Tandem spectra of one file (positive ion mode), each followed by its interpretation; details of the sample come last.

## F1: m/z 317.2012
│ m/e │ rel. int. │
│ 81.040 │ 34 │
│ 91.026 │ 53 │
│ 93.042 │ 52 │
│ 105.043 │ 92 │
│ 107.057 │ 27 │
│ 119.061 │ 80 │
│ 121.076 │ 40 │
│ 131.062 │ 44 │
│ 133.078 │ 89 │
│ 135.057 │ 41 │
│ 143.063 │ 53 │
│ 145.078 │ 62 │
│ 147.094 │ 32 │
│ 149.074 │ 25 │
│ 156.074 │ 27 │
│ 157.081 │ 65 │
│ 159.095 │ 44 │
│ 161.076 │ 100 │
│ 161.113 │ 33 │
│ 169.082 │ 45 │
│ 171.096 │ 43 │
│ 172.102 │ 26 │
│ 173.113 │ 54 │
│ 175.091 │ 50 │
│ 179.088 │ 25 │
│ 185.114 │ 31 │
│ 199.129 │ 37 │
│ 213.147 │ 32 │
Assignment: Small ions: 121.076 C7H9N2+, 119.061 C7H7N2+. No confident formula. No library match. RT 7.7 min.

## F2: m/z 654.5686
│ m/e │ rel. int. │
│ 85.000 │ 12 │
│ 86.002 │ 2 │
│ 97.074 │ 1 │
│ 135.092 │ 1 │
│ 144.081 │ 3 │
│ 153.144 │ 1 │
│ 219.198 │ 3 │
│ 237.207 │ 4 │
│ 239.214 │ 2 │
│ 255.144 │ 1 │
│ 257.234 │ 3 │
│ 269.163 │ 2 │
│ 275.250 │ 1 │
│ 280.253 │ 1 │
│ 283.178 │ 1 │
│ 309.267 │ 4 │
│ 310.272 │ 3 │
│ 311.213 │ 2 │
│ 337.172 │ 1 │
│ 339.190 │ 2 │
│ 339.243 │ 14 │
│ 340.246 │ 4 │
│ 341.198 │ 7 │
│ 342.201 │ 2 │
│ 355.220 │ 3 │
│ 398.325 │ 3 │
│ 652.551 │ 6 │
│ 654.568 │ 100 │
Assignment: Small ions: 144.081 C10H10N+. No confident formula. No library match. RT 7.8 min.

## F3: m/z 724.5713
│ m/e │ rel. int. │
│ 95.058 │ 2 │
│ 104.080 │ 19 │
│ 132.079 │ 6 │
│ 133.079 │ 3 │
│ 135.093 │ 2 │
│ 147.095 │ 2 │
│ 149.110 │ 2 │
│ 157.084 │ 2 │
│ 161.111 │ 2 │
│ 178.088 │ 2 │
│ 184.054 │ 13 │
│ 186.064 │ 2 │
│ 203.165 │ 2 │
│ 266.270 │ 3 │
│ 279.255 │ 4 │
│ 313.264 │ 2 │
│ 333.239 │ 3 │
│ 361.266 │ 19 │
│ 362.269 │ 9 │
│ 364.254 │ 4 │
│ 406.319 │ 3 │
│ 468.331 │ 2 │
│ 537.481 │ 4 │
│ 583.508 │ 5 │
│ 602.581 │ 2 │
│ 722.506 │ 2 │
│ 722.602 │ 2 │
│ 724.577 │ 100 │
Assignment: No confident formula. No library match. RT 7.9 min.

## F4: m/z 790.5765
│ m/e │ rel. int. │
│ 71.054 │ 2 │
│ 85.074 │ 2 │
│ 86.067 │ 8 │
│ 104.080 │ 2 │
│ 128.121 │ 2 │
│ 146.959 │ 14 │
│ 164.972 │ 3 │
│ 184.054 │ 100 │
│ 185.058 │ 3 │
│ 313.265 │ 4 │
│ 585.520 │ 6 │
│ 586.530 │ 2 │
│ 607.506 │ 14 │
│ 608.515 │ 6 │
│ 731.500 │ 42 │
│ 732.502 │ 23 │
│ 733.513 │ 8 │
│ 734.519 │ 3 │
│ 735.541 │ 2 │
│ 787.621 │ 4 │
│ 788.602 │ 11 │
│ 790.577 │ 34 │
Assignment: Tentative composition C46H81NO7P+. The call may need more than this one scan. Much of the strong signal is not assigned to this ion. RT 7.9 min.

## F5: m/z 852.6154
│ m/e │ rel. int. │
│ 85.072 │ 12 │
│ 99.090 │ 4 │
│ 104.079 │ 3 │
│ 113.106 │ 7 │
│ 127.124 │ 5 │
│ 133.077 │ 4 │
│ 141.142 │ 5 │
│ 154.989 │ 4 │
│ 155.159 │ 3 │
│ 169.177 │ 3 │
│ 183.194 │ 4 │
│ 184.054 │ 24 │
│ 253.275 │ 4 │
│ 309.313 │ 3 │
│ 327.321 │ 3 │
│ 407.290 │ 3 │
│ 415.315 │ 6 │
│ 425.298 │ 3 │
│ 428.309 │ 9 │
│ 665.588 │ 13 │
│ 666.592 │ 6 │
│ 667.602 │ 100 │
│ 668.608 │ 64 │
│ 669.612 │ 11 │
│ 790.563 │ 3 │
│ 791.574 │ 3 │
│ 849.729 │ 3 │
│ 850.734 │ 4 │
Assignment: Tentative composition C48H87NO9P+. RT 7.9 min.
Annotated peaks: 154.989 C6H4O3P+ | 665.588 C45H77O3+ | 667.602 C45H79O3+ | 668.608 C41H83NO3P+

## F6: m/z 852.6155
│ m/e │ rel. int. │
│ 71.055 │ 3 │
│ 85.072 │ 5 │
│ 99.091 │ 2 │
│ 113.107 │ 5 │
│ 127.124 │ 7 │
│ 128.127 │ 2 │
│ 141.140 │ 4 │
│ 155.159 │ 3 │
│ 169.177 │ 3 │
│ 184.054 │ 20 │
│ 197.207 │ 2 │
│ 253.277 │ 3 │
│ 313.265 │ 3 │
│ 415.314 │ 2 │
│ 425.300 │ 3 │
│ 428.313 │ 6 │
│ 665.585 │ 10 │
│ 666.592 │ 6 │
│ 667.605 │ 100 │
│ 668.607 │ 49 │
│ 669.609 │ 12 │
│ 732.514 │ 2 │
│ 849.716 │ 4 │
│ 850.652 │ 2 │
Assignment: Tentative composition C48H87NO9P+. RT 8.0 min.
Annotated peaks: 428.313 C20H47NO6P+

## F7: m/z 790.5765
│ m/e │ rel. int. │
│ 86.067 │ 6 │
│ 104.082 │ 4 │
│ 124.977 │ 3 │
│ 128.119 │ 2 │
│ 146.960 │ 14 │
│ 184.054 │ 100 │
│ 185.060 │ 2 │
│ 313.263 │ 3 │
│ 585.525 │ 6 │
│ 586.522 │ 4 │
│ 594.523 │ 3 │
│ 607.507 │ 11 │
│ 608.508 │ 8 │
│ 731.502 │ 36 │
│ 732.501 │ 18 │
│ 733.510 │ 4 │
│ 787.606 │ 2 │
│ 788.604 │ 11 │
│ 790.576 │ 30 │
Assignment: Tentative composition C46H81NO7P+. The call may need more than this one scan. Much of the strong signal is not assigned to this ion. RT 8.0 min.

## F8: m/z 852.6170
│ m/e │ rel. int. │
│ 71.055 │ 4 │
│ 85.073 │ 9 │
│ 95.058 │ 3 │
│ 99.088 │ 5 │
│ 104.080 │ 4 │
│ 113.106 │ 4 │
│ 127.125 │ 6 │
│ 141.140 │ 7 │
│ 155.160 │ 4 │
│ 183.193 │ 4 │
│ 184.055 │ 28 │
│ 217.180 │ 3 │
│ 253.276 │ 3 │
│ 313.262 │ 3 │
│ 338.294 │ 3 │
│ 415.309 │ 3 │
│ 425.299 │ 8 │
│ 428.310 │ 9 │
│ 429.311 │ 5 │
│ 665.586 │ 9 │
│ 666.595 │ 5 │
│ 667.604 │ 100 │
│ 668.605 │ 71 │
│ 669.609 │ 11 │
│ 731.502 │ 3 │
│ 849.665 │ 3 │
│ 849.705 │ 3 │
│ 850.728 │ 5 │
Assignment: Tentative composition C48H87NO9P+. RT 8.0 min.

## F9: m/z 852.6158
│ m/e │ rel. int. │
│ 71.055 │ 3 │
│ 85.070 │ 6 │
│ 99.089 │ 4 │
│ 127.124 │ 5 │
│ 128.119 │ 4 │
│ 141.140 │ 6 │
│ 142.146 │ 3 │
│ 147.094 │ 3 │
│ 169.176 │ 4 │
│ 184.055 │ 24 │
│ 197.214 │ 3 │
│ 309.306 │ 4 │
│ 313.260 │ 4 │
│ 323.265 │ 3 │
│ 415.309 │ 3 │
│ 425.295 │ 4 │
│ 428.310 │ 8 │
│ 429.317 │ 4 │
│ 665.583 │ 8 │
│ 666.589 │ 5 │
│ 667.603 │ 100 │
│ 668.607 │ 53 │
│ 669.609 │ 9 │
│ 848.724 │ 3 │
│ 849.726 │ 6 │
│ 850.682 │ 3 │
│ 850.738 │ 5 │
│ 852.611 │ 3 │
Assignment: Tentative composition C48H87NO9P+. RT 8.0 min.
Annotated peaks: 665.583 C38H82O6P+ | 667.603 C45H79O3+ | 852.611 precursor

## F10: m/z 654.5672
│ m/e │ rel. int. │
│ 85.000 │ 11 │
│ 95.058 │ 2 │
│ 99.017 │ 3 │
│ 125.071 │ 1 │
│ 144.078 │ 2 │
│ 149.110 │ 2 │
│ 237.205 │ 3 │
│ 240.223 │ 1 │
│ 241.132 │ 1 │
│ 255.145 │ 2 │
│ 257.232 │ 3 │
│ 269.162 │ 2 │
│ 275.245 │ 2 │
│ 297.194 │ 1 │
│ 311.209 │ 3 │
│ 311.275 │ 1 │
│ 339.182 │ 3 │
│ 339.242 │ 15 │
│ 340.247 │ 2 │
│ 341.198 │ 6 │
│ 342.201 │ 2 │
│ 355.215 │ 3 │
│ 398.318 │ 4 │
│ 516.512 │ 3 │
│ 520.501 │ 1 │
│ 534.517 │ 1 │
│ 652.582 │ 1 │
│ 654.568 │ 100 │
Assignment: Small ions: 125.071 C6H9N2O+. No confident formula. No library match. RT 8.3 min.

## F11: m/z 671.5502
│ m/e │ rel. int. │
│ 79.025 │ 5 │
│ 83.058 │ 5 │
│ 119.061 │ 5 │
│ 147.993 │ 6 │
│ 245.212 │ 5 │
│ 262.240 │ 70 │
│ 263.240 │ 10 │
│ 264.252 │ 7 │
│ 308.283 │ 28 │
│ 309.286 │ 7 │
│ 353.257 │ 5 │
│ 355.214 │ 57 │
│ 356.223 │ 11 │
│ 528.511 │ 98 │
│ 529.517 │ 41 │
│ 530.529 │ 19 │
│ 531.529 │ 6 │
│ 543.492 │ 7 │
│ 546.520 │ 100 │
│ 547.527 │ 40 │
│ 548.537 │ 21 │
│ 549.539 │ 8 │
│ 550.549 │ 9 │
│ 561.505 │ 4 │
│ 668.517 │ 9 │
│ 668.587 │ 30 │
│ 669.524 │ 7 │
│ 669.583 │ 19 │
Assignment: Precursor loses C2H8NO4P to 530.529. Small ions: 119.061 C7H7N2+. No confident formula. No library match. RT 8.3 min.

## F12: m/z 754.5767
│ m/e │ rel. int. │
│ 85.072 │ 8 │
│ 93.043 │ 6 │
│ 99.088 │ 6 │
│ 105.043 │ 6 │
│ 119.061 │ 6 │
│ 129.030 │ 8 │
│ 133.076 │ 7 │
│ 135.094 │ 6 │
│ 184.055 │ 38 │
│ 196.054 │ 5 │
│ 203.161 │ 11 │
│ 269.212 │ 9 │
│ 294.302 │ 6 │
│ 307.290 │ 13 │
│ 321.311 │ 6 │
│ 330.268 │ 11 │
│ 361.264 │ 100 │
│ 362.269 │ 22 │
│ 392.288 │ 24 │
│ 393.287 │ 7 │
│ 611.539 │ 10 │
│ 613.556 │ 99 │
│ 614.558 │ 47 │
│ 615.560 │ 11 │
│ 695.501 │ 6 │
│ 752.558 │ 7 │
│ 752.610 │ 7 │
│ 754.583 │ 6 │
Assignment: Tentative composition C43H81NO7P+. RT 8.3 min.
Annotated peaks: 611.539 C41H71O3+ | 613.556 C41H73O3+ | 695.501 C40H72O7P+ (C3H9N lost) | 754.583 precursor

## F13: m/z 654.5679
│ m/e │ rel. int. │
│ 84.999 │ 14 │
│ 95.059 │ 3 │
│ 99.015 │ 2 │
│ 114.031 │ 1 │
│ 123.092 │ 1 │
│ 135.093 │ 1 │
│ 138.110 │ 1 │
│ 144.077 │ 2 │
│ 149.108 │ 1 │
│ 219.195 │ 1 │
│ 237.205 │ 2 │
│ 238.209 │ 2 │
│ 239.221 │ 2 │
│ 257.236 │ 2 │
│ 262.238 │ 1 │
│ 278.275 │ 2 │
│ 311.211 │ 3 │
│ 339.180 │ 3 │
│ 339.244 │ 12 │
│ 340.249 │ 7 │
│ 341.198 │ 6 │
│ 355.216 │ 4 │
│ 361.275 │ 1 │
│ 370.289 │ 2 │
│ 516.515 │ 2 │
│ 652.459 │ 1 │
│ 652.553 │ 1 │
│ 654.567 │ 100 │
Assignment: Small ions: 149.108 C9H13N2+, 144.077 C5H10N3O2+, 123.092 C7H11N2+. No confident formula. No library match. RT 8.4 min.

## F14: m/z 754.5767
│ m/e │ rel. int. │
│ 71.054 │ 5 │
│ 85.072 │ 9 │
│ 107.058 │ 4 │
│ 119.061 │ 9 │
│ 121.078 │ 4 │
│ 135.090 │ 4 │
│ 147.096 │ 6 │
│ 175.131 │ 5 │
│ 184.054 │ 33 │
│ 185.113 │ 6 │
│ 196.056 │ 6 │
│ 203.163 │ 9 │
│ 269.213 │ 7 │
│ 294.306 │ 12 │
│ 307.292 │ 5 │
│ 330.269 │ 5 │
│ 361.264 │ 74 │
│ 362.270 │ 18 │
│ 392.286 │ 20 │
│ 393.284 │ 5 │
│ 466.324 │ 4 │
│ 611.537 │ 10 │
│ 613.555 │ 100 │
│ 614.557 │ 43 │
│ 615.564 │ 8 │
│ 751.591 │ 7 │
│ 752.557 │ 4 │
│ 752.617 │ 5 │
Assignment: Tentative composition C43H81NO7P+. RT 8.4 min.
Annotated peaks: 613.555 C41H73O3+

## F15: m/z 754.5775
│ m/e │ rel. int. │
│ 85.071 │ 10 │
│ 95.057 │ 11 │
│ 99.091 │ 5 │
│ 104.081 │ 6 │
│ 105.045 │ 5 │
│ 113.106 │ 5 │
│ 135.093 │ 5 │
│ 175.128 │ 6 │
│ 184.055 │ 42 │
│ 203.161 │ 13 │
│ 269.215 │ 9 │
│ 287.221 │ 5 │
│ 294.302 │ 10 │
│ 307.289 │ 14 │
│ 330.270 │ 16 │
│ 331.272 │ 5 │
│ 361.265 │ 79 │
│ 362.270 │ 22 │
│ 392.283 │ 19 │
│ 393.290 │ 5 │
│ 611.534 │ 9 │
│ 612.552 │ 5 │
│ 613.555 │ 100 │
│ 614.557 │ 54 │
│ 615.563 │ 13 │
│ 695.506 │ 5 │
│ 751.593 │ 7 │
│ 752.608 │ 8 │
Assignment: Tentative composition C43H81NO7P+. RT 8.4 min.

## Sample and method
Mass spectrometer: maXis
Run type: blank
Method: C18 reverse phase, ESI positive, maXis
Data set: Sarcophyton coral samples from Palau
Tags: coral
